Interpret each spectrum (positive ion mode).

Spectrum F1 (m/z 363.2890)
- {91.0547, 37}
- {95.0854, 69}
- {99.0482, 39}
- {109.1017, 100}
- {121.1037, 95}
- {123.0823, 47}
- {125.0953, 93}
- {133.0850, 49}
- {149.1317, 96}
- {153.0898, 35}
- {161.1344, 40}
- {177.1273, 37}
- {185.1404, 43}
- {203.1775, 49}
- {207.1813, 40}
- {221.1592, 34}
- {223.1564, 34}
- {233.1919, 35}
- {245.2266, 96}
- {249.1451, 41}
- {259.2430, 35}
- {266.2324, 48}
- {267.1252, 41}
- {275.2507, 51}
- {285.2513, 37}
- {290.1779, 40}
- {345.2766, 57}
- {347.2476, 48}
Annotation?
Precursor loses H2O to 345.2766. Peaks explained: 245.2266 C18H29+, 149.1317 C11H17+, 125.0953 C8H13O+, 109.1017 C8H13+. Tentative composition C23H39O3+. Some main peaks are unassigned, so the spectrum may be mixed. Observed at 395 s.

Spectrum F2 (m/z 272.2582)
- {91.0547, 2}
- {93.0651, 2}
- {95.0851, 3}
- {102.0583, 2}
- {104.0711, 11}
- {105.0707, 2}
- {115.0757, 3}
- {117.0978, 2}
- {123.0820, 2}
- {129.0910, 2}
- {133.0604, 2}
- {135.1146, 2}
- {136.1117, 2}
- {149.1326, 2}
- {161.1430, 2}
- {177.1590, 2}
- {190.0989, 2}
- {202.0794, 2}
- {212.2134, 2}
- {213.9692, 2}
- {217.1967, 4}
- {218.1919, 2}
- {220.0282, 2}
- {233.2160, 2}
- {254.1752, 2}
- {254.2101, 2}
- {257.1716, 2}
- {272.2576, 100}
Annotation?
Fragments: 136.1117 C9H14N+, 115.0757 C6H11O2+, 105.0707 C8H9+, 104.0711 C4H10NO2+, 95.0851 C7H11+, 91.0547 C7H7+. Tentative composition C16H34NO2+. Observed at 303 s.

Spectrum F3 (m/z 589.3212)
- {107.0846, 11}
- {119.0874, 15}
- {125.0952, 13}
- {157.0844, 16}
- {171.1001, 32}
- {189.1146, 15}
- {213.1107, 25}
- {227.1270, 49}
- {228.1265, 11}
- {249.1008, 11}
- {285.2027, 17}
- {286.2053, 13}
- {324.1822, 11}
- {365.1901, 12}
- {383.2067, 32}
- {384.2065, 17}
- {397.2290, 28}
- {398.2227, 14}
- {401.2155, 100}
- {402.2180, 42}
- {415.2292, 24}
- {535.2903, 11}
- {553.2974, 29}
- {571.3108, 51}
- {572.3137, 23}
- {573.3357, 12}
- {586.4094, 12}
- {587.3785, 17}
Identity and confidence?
Precursor loses H2O to 571.3108, 2 H2O to 553.2974, 3 H2O to 535.2903. Observed at 320 s.

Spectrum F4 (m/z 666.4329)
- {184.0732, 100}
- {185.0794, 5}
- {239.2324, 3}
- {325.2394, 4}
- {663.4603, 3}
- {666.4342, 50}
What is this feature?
C33H65NO10P+; most likely C33H64NO10P as [M+H]+. No structure assigned. Observed at 403 s.

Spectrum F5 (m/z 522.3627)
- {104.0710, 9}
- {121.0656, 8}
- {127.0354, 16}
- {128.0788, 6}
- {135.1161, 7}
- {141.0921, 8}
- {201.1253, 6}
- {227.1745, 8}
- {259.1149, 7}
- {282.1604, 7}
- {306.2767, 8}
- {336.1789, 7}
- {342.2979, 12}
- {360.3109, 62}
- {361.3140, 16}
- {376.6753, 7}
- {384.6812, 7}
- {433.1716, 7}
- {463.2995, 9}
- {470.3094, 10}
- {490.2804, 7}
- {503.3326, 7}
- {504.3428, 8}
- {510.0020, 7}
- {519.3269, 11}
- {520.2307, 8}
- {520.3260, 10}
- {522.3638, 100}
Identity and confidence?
Precursor loses C6H10O5 to 360.3109, C6H12O6 to 342.2979. Fragments with one fitting formula: 141.0921 C8H13O2+, 135.1161 C10H15+, 121.0656 C8H9O+, 104.0710 C4H10NO2+. Observed at 310 s.

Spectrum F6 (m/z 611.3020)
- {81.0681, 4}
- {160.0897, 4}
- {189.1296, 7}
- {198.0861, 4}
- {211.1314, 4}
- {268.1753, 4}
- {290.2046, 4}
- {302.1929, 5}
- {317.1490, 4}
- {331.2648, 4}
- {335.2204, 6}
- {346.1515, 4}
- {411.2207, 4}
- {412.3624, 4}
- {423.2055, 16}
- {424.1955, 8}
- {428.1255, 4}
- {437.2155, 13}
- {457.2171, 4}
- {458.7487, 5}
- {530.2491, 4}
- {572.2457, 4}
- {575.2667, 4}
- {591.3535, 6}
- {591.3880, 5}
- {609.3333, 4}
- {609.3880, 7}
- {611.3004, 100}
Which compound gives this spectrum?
Tentative composition C29H48NaO12+. This ion alone may not settle the call. Observed at 319 s.

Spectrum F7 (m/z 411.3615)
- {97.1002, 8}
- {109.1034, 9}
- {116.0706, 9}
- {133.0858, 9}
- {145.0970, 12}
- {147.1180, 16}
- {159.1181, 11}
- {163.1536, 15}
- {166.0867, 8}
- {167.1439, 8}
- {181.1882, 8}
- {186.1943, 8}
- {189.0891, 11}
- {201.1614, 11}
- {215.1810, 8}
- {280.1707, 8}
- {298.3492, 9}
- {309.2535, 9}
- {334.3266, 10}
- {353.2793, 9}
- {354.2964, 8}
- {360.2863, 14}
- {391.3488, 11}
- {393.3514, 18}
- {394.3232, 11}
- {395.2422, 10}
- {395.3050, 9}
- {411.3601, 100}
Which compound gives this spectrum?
Precursor loses H2O to 393.3514. Fragments: 393.3514 C29H45+, 167.1439 C11H19O+, 97.1002 C7H13+. Tentative composition C29H47O+. Observed at 420 s.

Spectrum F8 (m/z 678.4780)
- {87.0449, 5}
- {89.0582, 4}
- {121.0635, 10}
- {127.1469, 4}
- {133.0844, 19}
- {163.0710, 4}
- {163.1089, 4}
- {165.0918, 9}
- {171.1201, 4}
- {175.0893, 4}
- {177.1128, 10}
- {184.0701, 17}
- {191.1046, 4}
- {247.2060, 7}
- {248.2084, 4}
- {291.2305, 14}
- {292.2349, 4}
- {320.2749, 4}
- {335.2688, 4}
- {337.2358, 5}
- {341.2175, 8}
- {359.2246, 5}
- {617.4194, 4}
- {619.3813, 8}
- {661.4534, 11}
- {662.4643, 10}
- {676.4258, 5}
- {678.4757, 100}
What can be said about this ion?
Precursor loses NH3 to 661.4534. Fragments with one fitting formula: 87.0449 C4H7O2+. Observed at 403 s.

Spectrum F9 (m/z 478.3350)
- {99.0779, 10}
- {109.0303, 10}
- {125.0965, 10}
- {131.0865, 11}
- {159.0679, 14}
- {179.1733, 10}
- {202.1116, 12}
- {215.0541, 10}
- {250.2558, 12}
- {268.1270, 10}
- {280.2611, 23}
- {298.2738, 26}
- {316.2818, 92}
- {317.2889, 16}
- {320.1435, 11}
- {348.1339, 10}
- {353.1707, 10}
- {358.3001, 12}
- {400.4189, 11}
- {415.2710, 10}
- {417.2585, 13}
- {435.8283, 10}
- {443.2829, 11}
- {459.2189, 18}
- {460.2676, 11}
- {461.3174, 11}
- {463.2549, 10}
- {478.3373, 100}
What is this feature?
Precursor loses C6H10O5 to 316.2818. Fragments with one fitting formula: 131.0865 C10H11+, 125.0965 C8H13O+. Observed at 305 s.

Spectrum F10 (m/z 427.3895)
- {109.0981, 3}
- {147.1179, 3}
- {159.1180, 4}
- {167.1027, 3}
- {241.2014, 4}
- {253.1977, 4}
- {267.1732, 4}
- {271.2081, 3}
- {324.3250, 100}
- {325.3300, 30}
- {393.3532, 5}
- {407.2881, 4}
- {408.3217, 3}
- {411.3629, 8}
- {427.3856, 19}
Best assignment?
C25H51N2O3+; most likely C25H50N2O3 as [M+H]+. No structure assigned. A better scan would help confirm this. Observed at 400 s.
Candidates for C25H50N2O3 [M+H]+, with the chance of each: carboxymethyl-dimethyl-[3-(octadecanoylamino)propyl]azanium, CCCCCCCCCCCCCCCCCC(=O)NCCC[N+](C)(C)CC(=O)[O-] (31%) | CC(C)CCCCCCCCCCCCCCC(=O)NCCC[N+](C)(C)CC(=O)[O-] (6%) | something else (63%)

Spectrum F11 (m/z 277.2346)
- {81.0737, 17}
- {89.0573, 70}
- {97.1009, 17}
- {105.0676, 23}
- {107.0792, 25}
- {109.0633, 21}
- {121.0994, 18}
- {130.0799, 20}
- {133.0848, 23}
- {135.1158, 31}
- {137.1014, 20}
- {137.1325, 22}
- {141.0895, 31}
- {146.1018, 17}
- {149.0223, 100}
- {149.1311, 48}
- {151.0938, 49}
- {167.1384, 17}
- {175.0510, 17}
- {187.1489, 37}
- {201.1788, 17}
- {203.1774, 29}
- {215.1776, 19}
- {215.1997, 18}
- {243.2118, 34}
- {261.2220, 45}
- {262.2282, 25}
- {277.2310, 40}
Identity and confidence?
No annotation. Observed at 347 s.

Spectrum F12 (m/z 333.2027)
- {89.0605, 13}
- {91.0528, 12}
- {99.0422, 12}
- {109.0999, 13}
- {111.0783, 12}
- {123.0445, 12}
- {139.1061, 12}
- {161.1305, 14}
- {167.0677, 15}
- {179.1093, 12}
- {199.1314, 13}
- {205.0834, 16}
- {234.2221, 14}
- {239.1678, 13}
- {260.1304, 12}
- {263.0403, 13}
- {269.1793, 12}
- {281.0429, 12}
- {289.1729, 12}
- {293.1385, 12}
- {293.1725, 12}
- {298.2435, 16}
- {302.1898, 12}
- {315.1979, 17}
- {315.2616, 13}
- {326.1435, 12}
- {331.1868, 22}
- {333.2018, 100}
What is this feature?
Tentative composition C18H30NaO4+. This ion alone may not settle the call. Observed at 312 s.

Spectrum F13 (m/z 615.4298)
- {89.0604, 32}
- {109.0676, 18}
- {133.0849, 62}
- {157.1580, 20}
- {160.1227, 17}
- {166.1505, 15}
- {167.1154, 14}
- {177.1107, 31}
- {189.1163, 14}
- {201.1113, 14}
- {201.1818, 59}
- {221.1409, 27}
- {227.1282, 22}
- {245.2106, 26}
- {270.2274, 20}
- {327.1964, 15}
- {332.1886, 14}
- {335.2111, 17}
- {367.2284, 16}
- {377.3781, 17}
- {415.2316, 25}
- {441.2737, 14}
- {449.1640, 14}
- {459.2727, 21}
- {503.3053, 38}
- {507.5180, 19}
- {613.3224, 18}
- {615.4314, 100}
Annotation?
Fragments with one fitting formula: 89.0604 C4H9O2+. Possible markers: 89.0604 (polyethylene glycol unit). Observed at 334 s.

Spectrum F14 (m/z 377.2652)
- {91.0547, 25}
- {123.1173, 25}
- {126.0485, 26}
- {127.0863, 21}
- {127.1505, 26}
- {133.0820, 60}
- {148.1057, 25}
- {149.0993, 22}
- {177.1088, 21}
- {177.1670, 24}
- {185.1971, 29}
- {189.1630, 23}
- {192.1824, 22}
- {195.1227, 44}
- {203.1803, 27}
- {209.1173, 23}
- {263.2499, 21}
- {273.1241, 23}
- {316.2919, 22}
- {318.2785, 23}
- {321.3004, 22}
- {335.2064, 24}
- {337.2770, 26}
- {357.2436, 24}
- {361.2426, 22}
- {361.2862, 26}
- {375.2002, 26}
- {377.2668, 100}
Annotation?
Tentative composition C21H38NaO4+. This ion alone may not settle the call. Some main peaks are unassigned, so the spectrum may be mixed. Observed at 431 s.

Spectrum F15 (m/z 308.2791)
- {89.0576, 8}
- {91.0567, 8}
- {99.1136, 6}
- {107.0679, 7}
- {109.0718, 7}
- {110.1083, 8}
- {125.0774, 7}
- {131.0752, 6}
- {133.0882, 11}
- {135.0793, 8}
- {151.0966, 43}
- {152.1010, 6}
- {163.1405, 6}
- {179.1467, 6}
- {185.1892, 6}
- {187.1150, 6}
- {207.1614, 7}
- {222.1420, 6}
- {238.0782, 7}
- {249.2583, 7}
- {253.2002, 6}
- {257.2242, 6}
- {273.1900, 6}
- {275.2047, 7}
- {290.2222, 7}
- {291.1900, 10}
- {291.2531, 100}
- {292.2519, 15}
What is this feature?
Precursor loses NH3 to 291.2531. Tentative composition C16H38NO4+. A better scan would help confirm this. Observed at 370 s.
Candidates for C16H34O4 [M+NH4]+, with the chance of each: 2-[2-(2-decoxyethoxy)ethoxy]ethanol, CCCCCCCCCCOCCOCCOCCO (19%) | something else (81%)

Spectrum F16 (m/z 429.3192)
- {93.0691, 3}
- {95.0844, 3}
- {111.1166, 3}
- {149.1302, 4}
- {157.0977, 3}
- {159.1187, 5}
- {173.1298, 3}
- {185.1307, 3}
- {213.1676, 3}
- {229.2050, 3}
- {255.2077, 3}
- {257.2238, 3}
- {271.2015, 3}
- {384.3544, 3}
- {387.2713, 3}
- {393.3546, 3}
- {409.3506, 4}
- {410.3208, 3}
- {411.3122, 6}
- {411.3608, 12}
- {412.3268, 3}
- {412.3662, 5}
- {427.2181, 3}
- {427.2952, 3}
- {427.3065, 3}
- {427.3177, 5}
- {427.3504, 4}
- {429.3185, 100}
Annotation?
Precursor loses C3H6 to 387.2713. Composition C22H46NaO6+; not identified further. This ion alone may not settle the call. Observed at 420 s.

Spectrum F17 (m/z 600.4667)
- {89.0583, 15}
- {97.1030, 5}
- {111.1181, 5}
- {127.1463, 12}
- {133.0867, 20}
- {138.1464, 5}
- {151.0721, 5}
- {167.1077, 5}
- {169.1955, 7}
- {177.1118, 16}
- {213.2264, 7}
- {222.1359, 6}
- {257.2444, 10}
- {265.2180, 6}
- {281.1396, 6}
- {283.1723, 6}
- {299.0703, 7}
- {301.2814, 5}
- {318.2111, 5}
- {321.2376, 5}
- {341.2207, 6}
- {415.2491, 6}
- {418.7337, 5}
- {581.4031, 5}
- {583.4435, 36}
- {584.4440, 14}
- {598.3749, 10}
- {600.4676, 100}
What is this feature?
Tentatively Polidocanol, CCCCCCCCCCCCOCCOCCOCCOCCOCCOCCOCCOCCOCCO or a related isomer (C30H62O10, [M+NH4]+). Observed at 413 s.

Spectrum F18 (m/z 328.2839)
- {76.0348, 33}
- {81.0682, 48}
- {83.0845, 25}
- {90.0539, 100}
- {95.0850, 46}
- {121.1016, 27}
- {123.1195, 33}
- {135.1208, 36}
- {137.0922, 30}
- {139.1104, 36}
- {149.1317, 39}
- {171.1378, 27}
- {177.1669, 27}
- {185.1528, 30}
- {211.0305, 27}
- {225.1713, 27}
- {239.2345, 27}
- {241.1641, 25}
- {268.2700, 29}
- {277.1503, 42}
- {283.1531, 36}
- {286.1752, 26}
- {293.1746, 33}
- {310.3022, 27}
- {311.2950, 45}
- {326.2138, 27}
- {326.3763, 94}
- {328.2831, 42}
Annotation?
Peaks explained: 185.1528 C11H21O2+, 171.1378 C10H19O2+, 149.1317 C11H17+, 95.0850 C7H11+. Tentative composition C19H38NO3+. Some main peaks are unassigned, so the spectrum may be mixed. Observed at 437 s.

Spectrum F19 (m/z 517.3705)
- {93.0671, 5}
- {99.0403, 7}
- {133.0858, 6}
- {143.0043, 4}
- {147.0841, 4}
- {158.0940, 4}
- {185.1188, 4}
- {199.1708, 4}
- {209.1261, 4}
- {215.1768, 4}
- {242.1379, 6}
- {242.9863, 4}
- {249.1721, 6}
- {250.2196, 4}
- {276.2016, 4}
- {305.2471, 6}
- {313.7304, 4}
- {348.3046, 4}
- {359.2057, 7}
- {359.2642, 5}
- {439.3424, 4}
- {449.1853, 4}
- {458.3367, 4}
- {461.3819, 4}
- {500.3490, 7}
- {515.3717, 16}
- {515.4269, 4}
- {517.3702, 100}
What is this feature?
Tentative composition C26H54NaO8+. This ion alone may not settle the call. Observed at 418 s.

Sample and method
Listed for the study as a whole: Homo sapiens, environmental samples
Instrument: maXis
Preparation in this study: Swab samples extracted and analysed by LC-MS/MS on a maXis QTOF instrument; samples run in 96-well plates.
Material: house wall surface
Project: Amazon skin and environmental samples
Keywords: Amazon, skin, environment
MassIVE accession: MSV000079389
